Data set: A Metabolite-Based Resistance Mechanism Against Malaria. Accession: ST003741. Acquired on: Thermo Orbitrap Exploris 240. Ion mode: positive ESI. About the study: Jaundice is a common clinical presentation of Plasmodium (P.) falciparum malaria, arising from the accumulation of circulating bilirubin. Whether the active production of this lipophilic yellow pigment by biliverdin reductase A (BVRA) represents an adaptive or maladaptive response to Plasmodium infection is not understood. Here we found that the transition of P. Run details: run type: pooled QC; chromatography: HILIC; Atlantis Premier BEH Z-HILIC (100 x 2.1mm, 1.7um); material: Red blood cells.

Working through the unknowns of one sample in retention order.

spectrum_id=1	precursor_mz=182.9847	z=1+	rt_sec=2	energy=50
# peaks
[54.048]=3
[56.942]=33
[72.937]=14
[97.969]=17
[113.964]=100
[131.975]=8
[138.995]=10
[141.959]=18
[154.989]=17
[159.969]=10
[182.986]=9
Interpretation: Likely inorganic or metal-containing ion. (p = 0.80)

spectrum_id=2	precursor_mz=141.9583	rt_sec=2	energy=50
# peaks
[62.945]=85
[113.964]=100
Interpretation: Likely inorganic or metal-containing ion. This scan alone may not settle the call. (p = 0.78)

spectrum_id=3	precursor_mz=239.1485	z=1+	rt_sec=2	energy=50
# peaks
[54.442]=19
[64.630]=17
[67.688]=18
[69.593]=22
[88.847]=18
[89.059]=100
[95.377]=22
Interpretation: Ion formula C10H23O6+; adduct and structure open. This scan alone may not settle the call.

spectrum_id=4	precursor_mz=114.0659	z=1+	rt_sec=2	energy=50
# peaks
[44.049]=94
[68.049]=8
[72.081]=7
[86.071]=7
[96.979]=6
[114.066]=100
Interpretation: [M+H]+ of C4H7N3O, probably Creatinine, CN1CC(=O)NC1=N. (p = 0.85).
Ranked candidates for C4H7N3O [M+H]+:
  0.85 Creatinine, CN1CC(=O)NC1=N
  0.15 other
Annotated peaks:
  44.049: C2H6N+
  86.071: C3H8N3+
  114.066: precursor

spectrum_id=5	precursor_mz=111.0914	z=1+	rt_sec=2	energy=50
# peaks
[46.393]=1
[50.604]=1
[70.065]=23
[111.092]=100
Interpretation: Ion formula C6H11N2+; adduct and structure open. This scan alone may not settle the call. (p = 0.97).
Annotated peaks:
  70.065: C4H8N+
  111.092: precursor

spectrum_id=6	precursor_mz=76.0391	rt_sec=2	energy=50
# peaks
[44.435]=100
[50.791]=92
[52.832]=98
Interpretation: Ion formula C2H6NO2+; adduct and structure open. This scan alone may not settle the call. Much of the strong signal is not assigned to this ion.

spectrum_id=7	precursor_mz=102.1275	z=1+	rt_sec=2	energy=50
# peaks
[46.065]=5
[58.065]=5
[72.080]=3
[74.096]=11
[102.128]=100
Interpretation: C6H16N+; most likely C6H15N as [M+H]+. No structure assigned. (p = 0.90).
Ranked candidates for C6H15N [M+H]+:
  0.44 Triethylamine, CCN(CC)CC
  0.56 other
Annotated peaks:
  46.065: C2H8N+
  58.065: C3H8N+
  72.080: C4H10N+
  74.096: C4H12N+
  102.128: precursor

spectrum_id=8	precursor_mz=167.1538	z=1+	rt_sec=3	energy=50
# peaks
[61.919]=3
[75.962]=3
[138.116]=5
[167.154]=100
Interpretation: Best ion formula, uncertain: C10H19N2+.

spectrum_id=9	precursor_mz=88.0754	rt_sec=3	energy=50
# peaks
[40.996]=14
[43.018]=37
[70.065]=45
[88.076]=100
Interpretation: C4H10NO+; most likely C4H9NO as [M+H]+. No structure assigned. (p = 0.78).
Ranked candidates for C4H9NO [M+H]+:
  0.28 2-(1-Aziridinyl)ethanol, OCCN1CC1
  0.72 other
Annotated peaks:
  43.018: C2H3O+
  70.065: C4H8N+
  88.076: precursor

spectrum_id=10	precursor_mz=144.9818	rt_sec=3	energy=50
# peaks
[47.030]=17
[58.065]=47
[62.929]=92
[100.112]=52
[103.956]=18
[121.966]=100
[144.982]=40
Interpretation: Likely inorganic or metal-containing ion. This scan alone may not settle the call. (p = 0.78)

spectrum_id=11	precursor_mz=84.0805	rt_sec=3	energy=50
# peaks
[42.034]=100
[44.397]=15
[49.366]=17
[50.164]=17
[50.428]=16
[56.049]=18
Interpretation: Ion formula C5H10N+; adduct and structure open. May be an in-source fragment. (p = 0.92).
Annotated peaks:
  42.034: C2H4N+
  56.049: C3H6N+

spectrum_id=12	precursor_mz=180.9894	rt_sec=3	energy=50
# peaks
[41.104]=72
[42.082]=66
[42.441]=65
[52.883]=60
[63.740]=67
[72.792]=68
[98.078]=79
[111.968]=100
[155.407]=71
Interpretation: Likely inorganic or metal-containing ion. This scan alone may not settle the call. (p = 0.78)

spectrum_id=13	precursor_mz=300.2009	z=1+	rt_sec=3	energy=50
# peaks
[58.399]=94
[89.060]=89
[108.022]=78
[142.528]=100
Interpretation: Best ion formula, uncertain: C12H30NO7+. Another ion of the same compound would help confirm this. Much of the strong signal is not assigned to this ion.

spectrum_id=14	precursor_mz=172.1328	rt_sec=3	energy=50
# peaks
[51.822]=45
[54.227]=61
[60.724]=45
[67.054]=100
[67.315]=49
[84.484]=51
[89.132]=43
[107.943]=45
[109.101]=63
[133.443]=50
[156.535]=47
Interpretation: Ion formula C9H18NO2+; adduct and structure open. Much of the strong signal is not assigned to this ion.

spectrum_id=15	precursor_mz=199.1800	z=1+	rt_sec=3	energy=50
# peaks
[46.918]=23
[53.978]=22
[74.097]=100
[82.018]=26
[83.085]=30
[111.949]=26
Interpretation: Best ion formula, uncertain: C11H23N2O+. (p = 0.51).
Ranked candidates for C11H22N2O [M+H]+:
  0.17 1-butyl-3-cyclohexylurea, CCCCNC(=O)NC1CCCCC1
  0.83 other
Annotated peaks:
  74.097: C4H12N+
  83.085: C6H11+

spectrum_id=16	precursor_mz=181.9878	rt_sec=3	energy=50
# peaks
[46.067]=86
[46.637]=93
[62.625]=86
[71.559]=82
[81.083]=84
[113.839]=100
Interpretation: Likely inorganic or metal-containing ion. This scan alone may not settle the call. (p = 0.78)

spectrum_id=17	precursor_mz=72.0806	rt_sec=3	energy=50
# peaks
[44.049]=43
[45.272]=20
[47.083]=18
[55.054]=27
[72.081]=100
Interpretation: C4H10N+; most likely C4H9N as [M+H]+. No structure assigned. (p = 0.88).
Ranked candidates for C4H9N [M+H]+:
  0.34 Pyrrolidine, C1CCNC1
  0.03 butan-1-imine, CCCC=N
  0.63 other
Annotated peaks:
  44.049: C2H6N+
  55.054: C4H7+
  72.081: precursor

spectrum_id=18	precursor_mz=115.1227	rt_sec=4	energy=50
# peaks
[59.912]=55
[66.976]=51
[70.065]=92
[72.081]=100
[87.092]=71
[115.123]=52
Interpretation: C6H15N2+; most likely C6H14N2 as [M+H]+. No structure assigned. (p = 0.73) The spectrum may be mixed.
Ranked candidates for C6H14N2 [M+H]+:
  0.14 2-(aziridin-1-yl)-N,N-dimethylethanamine, CN(C)CCN1CC1
  0.07 1-ethylpiperazine, CCN1CCNCC1
  0.03 N,N-dimethylpyrrolidin-3-amine, CN(C)C1CCNC1
  0.76 other
Annotated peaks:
  70.065: C4H8N+
  72.081: C4H10N+
  87.092: C4H11N2+
  115.123: precursor

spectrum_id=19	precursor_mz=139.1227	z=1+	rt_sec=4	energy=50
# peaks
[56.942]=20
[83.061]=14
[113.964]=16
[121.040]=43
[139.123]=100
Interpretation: Ion formula C8H15N2+; adduct and structure open. This scan alone may not settle the call. The spectrum may be mixed.
